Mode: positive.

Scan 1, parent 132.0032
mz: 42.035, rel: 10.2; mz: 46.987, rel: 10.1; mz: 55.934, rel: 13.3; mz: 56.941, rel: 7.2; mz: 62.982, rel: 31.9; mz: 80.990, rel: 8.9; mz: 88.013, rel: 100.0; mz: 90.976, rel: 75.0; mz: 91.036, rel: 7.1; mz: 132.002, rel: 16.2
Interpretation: Probably not a sample metabolite as such: salt cluster ion, C3H4NO2Na2+. This scan alone may not settle the call. (p = 0.95). Retention 1.0 min.

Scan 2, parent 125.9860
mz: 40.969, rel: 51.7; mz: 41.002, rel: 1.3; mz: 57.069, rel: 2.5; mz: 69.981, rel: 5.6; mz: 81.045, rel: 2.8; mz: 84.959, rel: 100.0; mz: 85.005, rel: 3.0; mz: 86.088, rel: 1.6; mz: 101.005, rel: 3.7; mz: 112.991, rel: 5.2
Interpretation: Reads as inorganic or metal-containing ion. (p = 0.80). Retention 0.5 min.

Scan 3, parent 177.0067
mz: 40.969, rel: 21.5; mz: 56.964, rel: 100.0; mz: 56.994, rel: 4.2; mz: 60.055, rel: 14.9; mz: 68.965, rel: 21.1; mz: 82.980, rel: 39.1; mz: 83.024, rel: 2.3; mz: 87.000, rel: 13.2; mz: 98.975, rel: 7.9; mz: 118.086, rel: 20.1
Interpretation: Reads as inorganic or metal-containing ion. (p = 0.80). Retention 0.5 min.

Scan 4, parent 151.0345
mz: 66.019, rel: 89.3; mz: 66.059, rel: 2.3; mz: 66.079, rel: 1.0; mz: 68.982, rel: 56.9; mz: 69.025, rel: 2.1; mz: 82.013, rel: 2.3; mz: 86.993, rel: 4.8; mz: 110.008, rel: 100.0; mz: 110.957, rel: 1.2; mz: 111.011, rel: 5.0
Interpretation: Ion formula probably C3H7N2O5+. This ion alone may not settle the call. (p = 0.70). Retention 0.4 min.
Peak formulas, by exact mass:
- 110.008 CH4NO5+

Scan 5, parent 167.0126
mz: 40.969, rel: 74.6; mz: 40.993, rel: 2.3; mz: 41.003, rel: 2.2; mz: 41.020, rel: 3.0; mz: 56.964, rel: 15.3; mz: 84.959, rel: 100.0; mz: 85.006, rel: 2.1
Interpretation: Reads as inorganic or metal-containing ion. (p = 0.80). Retention 0.9 min.

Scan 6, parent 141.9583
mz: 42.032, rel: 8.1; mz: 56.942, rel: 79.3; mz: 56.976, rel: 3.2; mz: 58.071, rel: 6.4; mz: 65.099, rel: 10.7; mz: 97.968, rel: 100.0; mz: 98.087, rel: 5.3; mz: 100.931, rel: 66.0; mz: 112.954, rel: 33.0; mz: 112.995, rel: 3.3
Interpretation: Reads as inorganic or metal-containing ion. (p = 0.80). Retention 0.2 min.

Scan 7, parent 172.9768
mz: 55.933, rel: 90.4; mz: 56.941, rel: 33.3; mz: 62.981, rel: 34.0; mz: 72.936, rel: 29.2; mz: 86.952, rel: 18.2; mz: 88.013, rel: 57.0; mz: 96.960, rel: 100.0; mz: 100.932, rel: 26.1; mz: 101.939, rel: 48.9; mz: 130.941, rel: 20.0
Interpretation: Reads as inorganic or metal-containing ion. (p = 0.80). Retention 0.6 min.

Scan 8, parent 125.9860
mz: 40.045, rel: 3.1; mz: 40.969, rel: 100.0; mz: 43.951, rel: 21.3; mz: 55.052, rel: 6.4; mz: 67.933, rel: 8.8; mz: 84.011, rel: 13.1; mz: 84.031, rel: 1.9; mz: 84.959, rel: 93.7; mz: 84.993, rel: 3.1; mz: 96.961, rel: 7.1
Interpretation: Reads as inorganic or metal-containing ion. (p = 0.80). Retention 1.4 min.

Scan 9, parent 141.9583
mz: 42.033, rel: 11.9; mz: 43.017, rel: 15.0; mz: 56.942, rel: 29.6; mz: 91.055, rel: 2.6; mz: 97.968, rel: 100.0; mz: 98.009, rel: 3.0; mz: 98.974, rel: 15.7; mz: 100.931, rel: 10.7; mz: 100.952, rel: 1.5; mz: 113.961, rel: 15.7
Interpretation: Reads as inorganic or metal-containing ion. (p = 0.80). Retention 1.0 min.

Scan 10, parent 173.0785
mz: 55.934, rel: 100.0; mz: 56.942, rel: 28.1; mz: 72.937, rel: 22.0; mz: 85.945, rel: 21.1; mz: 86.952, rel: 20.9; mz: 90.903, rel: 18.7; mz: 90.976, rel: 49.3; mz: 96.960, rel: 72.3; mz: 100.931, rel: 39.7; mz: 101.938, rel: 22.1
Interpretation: Reads as inorganic or metal-containing ion. (p = 0.80). Retention 0.6 min.

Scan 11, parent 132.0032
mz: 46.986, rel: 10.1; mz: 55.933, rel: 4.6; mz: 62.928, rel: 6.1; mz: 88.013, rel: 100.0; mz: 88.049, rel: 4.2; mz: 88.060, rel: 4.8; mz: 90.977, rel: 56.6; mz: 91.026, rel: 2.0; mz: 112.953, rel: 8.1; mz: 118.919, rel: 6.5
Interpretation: Probably not a sample metabolite as such: salt cluster ion, C3H4NO2Na2+. This scan alone may not settle the call. (p = 0.95). Retention 0.1 min.

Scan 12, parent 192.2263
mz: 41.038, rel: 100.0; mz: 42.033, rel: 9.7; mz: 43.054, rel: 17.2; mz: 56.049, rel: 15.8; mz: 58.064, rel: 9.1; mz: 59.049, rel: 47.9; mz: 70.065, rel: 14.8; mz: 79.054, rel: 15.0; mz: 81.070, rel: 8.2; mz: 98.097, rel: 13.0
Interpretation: Unknown. Retention 0.5 min.

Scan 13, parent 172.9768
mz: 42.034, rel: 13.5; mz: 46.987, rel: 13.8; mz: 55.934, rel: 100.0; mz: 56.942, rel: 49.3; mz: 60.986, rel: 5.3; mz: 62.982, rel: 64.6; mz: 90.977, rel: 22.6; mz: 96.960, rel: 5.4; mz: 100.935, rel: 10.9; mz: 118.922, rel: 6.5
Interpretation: Reads as inorganic or metal-containing ion. (p = 0.80). Retention 1.1 min.

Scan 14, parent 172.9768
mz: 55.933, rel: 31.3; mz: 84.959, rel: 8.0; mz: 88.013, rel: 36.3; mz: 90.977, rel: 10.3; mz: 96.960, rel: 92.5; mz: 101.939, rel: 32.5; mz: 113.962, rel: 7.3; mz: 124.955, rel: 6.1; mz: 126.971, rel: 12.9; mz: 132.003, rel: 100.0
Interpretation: Reads as inorganic or metal-containing ion. (p = 0.80). Retention 0.0 min.

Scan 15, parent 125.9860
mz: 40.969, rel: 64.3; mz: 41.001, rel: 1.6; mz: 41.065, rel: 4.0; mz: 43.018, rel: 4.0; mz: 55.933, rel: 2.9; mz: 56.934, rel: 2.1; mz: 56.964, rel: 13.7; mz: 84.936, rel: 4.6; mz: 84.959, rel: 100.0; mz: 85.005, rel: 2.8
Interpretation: Reads as inorganic or metal-containing ion. (p = 0.80). Retention 0.9 min.

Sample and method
Sample: run type: blank
Data set: Thapsia Chemical Defense
